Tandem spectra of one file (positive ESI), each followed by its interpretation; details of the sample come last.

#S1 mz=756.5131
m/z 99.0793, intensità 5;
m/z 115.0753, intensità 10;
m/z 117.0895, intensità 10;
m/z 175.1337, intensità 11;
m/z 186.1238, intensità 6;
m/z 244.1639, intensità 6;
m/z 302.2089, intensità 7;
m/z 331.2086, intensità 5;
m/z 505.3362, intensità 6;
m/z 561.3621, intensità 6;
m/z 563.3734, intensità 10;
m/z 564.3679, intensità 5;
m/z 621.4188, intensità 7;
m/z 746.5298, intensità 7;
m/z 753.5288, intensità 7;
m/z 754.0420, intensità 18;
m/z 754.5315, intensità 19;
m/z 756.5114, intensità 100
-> Best ion formula, uncertain: C41H75NO9P+. A better scan would help confirm this. RT 509 s.

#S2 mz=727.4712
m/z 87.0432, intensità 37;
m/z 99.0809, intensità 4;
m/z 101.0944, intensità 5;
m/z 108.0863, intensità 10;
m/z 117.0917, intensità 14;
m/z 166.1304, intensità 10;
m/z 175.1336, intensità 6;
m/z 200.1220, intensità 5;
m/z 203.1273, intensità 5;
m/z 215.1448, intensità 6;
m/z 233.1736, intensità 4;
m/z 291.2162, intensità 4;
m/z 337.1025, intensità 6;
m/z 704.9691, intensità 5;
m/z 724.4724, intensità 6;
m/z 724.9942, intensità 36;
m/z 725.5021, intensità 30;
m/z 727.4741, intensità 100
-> By mass alone: 117.0917 C6H13O2+, 99.0809 C6H11O+, 87.0432 C4H7O2+. RT 515 s.

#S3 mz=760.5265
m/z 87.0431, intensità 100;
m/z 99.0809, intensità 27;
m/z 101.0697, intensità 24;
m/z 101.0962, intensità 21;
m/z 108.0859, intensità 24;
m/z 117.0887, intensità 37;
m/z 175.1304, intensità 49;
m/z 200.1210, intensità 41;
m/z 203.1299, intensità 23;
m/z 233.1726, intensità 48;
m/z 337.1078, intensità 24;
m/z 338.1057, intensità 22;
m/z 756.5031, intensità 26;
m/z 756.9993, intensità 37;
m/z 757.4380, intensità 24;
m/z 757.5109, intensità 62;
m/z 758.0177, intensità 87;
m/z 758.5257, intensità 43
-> By mass alone: 101.0962 C6H13O+, 99.0809 C6H11O+, 87.0431 C4H7O2+. RT 521 s.

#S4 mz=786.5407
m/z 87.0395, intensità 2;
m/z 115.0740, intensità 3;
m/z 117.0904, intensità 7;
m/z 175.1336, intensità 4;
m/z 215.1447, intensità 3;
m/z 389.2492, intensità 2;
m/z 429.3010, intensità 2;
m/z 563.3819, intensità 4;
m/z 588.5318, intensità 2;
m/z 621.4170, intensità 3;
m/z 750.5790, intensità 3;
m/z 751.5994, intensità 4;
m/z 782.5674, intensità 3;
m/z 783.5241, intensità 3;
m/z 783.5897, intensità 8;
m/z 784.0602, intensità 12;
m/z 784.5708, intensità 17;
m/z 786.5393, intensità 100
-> Best ion formula, uncertain: C46H77NO7P+. A better scan would help confirm this. RT 511 s.

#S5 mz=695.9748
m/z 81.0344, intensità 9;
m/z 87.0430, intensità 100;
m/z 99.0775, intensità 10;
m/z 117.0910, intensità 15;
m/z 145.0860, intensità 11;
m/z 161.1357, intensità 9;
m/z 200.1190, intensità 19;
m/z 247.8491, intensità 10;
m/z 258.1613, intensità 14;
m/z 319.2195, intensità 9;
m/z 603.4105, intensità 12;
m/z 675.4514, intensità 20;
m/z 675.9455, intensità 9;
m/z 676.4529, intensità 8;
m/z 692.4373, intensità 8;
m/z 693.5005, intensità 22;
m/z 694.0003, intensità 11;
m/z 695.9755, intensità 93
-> By mass alone: 145.0860 C7H13O3+, 117.0910 C6H13O2+. RT 508 s.

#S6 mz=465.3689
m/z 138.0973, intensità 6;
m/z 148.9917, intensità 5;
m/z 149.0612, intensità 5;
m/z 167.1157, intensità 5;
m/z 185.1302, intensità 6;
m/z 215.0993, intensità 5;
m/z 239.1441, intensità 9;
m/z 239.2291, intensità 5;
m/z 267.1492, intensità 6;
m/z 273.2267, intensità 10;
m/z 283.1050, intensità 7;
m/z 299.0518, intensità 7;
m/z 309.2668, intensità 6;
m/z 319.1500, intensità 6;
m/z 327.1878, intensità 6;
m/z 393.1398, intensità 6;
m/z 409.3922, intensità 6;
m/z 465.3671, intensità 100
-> Best ion formula, uncertain: C30H50NaO2+. A better scan would help confirm this. RT 520 s.

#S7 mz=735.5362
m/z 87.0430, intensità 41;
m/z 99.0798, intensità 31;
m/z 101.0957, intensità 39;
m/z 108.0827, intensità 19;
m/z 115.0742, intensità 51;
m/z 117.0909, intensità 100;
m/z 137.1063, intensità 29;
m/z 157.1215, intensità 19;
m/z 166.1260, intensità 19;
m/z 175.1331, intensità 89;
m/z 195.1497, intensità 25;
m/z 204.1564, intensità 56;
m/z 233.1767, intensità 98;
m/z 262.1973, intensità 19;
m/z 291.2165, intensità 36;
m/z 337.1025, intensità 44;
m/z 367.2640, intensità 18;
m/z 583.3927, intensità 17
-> By mass alone: 137.1063 C8H13N2+, 87.0430 C4H7O2+. RT 507 s.

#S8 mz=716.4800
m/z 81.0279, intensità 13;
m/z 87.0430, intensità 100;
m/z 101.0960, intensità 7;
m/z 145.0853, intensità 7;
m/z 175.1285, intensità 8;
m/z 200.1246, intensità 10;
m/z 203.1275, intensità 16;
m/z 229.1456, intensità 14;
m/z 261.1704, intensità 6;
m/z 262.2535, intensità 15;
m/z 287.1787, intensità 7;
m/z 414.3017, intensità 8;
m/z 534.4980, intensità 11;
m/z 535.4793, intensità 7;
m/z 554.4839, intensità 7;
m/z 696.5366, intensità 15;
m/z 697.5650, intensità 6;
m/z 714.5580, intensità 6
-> By mass alone: 101.0960 C6H13O+, 87.0430 C4H7O2+. RT 516 s.

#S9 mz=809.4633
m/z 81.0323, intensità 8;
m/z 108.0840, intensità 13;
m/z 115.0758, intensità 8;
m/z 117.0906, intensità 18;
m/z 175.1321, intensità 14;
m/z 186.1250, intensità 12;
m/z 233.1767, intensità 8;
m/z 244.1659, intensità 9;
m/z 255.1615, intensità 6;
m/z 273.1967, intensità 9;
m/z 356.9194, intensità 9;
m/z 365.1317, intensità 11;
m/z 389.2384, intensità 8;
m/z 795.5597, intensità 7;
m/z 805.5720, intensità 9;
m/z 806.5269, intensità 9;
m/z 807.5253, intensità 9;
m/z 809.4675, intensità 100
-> Best ion formula, uncertain: C43H69O14+. A better scan would help confirm this. RT 521 s.

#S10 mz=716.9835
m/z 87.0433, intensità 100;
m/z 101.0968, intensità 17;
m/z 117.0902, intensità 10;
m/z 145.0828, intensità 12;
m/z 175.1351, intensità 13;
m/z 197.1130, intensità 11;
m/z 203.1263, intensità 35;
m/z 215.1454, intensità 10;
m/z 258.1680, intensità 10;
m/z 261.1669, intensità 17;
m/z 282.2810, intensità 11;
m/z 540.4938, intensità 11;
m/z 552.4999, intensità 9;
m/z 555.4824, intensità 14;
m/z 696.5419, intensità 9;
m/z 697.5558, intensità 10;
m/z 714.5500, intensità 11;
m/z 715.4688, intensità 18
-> By mass alone: 101.0968 C6H13O+, 87.0433 C4H7O2+. RT 518 s.

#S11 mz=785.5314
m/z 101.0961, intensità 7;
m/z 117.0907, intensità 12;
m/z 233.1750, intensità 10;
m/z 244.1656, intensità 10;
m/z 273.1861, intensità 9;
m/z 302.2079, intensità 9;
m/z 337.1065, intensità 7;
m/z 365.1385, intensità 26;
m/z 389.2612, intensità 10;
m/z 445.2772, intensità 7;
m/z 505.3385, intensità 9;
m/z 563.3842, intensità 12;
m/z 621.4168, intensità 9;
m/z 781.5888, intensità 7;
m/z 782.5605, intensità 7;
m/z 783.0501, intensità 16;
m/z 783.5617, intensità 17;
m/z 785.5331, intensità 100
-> By mass alone: 101.0961 C6H13O+. RT 519 s.

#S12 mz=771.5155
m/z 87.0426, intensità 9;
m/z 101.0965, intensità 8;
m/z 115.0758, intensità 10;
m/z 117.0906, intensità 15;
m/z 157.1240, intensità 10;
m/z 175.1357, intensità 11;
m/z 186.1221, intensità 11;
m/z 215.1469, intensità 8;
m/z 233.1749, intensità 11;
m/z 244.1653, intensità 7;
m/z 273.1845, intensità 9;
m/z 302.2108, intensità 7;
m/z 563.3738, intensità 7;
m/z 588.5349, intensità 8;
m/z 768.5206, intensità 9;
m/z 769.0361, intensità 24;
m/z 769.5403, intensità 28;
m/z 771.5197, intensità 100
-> By mass alone: 115.0758 C6H11O2+, 101.0965 C6H13O+. RT 521 s.

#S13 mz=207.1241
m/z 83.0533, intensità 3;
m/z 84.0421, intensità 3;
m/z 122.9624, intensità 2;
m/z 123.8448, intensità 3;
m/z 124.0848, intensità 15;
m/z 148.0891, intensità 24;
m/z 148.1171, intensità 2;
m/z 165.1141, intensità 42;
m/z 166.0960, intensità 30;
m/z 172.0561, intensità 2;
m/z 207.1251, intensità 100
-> Composition C10H15N4O+; not identified further. A better scan would help confirm this. RT 521 s.

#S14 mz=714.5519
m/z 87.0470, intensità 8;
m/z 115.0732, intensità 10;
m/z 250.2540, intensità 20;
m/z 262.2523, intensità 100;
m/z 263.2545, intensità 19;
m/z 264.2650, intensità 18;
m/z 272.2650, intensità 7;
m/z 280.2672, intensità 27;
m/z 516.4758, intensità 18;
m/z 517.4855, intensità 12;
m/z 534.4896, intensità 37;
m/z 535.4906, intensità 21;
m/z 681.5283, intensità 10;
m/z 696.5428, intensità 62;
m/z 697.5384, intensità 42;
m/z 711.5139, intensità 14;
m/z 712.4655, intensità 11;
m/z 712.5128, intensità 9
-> A weak lead: HexCer 34:2;O3, C40H75NO9, [M+H]+. A better scan would help confirm this. RT 510 s.
Assigned peaks: m/z 250.2540 C17H32N+ | m/z 262.2523 C18H32N+ | m/z 516.4758 C34H62NO2+ | m/z 517.4855 C34H63NO2+• | m/z 534.4896 C34H64NO3+ | m/z 696.5428 C40H74NO8+

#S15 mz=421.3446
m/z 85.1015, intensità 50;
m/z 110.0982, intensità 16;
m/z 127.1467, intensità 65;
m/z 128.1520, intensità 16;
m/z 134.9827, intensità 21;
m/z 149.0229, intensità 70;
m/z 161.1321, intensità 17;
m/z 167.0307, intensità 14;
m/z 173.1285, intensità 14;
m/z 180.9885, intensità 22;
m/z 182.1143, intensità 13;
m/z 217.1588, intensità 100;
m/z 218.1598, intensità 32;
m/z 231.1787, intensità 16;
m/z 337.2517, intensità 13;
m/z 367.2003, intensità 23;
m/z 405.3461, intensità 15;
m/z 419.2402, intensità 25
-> By mass alone: 161.1321 C12H17+, 85.1015 C6H13+. RT 518 s.

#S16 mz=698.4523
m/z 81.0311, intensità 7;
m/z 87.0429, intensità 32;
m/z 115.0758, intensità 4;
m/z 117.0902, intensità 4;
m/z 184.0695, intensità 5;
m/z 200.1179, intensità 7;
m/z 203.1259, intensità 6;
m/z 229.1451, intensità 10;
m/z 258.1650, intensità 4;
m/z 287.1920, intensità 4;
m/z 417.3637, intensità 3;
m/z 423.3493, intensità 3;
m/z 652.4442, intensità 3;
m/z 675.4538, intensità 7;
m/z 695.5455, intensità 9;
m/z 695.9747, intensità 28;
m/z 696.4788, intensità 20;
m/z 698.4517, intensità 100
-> Neutral losses: CH2O2 to 652.4442. By mass alone: 115.0758 C6H11O2+. RT 507 s.

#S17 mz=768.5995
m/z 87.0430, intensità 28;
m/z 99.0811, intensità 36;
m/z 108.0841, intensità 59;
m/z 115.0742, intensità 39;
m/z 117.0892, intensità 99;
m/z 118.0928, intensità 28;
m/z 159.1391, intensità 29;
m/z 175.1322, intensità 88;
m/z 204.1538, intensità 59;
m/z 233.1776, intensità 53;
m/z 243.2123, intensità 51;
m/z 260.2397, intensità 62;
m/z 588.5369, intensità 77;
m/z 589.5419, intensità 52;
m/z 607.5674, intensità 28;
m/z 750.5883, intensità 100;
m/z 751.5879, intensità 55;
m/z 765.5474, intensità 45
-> Best ion formula, uncertain: C44H82NO9+. A better scan would help confirm this. RT 513 s.

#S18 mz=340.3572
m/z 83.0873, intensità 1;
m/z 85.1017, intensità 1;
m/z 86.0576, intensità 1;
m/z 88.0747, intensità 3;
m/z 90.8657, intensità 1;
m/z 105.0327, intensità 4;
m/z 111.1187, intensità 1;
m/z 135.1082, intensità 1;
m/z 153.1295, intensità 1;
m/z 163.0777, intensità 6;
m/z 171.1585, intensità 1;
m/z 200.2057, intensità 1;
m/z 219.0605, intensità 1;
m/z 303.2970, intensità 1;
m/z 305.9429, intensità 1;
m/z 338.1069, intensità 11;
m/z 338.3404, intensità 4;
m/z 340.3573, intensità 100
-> Best ion formula, uncertain: C22H46NO+. A better scan would help confirm this. RT 515 s.

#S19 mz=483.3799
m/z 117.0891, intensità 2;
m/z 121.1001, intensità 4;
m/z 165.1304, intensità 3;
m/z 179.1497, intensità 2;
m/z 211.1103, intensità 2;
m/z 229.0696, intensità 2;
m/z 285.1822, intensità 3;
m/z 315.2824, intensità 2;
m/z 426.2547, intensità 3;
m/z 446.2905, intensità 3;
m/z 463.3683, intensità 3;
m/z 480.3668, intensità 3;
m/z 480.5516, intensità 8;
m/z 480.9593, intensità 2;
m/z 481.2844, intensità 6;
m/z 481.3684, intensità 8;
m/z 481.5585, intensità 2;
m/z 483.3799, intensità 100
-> Composition C30H52NaO3+; not identified further. This ion alone may not settle the call. RT 506 s.

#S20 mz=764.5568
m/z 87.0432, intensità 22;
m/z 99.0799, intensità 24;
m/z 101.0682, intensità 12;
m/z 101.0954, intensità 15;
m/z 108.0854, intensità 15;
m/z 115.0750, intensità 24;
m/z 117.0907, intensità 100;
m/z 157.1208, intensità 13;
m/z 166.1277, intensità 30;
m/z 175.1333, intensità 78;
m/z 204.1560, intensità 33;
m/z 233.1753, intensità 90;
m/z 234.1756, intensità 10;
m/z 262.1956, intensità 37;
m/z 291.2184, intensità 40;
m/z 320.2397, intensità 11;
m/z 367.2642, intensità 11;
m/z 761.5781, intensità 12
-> A weak lead: PC 36:4, C44H80NO8P, [M+H-H2O]+. A better scan would help confirm this. RT 516 s.
Assigned peaks: m/z 87.0432 C4H7O2+ | m/z 99.0799 C6H11O+ | m/z 101.0954 C6H13O+ | m/z 115.0750 C6H11O2+ | m/z 117.0907 C6H13O2+ | m/z 175.1333 C9H19O3+ | m/z 233.1753 C12H25O4+ | m/z 291.2184 C18H29NO2+• | m/z 367.2642 C25H35O2+

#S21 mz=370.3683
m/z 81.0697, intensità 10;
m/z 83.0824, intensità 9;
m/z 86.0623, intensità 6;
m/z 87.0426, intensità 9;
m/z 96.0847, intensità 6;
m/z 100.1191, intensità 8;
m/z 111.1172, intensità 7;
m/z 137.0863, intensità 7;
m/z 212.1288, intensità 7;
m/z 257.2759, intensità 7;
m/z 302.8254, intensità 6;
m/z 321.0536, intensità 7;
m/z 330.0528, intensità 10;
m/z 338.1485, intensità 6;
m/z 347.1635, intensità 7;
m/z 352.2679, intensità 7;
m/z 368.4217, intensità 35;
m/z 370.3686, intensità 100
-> Best ion formula, uncertain: C23H48NO2+. RT 519 s.

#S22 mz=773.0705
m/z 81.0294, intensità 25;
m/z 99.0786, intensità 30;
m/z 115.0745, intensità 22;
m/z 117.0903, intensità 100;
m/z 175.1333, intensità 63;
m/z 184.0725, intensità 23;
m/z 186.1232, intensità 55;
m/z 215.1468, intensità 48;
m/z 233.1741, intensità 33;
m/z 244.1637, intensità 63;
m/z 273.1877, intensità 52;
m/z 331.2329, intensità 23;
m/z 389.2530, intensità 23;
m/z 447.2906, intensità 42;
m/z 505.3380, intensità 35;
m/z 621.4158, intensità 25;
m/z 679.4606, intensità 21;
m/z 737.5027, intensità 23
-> No annotation. RT 514 s.

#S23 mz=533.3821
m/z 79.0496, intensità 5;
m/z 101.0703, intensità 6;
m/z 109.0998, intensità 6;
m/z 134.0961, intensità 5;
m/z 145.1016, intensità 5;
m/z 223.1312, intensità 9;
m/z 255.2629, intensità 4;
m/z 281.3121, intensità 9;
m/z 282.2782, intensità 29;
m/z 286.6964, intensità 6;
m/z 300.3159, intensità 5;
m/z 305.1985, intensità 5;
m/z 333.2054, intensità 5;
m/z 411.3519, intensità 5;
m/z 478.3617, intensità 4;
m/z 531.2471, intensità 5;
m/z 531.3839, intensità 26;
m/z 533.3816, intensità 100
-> By mass alone: 145.1016 C11H13+, 134.0961 C9H12N+, 101.0703 C4H9N2O+. RT 510 s.

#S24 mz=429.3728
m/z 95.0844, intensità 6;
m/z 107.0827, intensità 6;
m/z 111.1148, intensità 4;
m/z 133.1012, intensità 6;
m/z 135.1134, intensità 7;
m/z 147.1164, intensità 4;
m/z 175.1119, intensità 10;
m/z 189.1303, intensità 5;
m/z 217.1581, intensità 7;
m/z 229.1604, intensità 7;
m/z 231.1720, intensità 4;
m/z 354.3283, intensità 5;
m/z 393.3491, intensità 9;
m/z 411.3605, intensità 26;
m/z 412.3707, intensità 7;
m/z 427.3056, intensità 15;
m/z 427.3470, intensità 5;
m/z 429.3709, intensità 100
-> Composition C29H49O2+; not identified further. RT 509 s.

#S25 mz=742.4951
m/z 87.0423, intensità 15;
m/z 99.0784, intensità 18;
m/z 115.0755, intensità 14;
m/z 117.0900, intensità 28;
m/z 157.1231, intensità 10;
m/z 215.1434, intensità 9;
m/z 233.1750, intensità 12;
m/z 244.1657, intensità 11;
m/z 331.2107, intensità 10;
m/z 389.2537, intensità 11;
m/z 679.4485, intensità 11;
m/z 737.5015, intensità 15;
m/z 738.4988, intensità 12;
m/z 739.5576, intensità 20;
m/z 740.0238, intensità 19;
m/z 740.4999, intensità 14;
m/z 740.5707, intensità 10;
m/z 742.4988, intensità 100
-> By mass alone: 115.0755 C6H11O2+. RT 511 s.

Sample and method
Organism or sample type: Homo sapiens
Instrument: maXis
Sample: material: feces
Study: Danone fermentation study
